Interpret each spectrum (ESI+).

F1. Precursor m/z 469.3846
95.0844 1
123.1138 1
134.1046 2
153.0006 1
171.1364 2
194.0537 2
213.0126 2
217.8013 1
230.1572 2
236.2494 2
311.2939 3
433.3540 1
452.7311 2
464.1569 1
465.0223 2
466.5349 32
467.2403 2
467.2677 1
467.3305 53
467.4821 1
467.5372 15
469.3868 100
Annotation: Tentative composition C26H54NaO5+. Another ion of the same compound would help confirm this. Eluted at 512 s.

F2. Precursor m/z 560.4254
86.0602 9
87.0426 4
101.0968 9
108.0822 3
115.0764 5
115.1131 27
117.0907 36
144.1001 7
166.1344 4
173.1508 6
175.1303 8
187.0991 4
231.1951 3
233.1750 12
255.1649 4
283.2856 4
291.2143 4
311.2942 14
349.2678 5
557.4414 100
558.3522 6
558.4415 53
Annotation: By mass alone: 101.0968 C6H13O+, 86.0602 C4H8NO+. Eluted at 512 s.

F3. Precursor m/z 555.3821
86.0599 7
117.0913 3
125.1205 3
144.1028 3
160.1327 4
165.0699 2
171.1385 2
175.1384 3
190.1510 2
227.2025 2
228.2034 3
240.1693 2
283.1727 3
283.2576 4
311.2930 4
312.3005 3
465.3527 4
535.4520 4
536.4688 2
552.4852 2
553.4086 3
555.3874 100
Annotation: By mass alone: 171.1385 C10H19O2+, 117.0913 C6H13O2+, 86.0599 C4H8NO+. Eluted at 512 s.

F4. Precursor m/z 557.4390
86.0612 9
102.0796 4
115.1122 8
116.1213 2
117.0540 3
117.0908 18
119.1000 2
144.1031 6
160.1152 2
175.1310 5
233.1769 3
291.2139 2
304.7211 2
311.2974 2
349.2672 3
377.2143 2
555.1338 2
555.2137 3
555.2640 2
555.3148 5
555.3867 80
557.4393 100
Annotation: Tentative composition C30H62NaO7+. Another ion of the same compound would help confirm this. Eluted at 511 s.

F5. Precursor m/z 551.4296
89.0622 11
97.1004 9 C7H13+
117.0927 7
119.0840 8
145.0980 10
147.1134 7
157.1026 10
171.1195 8
177.1142 7
187.1506 9
193.1598 8
218.1773 8
227.1977 13
255.2327 8 C16H31O2+
311.2957 100 C20H39O2+
312.3040 14
340.3248 7
375.3628 8 C26H47O+ (C7H12O5 lost)
385.0891 7
535.4561 38
536.4667 9
551.4316 15 C33H59O6+ precursor
Annotation: Tentative composition C33H59O6+. This scan alone may not settle the call. Eluted at 512 s.

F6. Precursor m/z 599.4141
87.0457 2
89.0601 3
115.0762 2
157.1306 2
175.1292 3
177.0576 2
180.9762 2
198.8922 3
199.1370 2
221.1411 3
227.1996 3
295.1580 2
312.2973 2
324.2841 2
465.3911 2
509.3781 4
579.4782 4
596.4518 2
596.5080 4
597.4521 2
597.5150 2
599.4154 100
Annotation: Tentative composition C33H59O9+. This scan alone may not settle the call. Eluted at 511 s.

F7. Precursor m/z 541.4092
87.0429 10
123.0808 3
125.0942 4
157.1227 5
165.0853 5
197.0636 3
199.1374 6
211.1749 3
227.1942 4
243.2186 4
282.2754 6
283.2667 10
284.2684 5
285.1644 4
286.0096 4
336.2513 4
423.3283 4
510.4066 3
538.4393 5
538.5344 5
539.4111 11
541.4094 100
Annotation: By mass alone: 157.1227 C9H17O2+, 123.0808 C8H11O+, 87.0429 C4H7O2+. Eluted at 514 s.

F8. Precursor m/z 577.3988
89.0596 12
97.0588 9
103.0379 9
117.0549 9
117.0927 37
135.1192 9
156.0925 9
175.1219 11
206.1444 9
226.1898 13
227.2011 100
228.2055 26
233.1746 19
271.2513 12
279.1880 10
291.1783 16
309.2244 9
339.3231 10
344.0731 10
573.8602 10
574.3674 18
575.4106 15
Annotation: By mass alone: 117.0549 C5H9O3+, 103.0379 C4H7O3+, 89.0596 C4H9O2+. Eluted at 516 s.

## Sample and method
Sample origin: Homo sapiens
Mass spectrometer: maXis
Preparation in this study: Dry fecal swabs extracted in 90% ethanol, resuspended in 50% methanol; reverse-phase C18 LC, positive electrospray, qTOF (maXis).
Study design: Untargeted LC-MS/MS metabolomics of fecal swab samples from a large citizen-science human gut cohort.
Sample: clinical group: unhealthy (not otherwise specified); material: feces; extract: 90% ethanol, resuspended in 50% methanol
Dataset: AmericanGut3K dataset
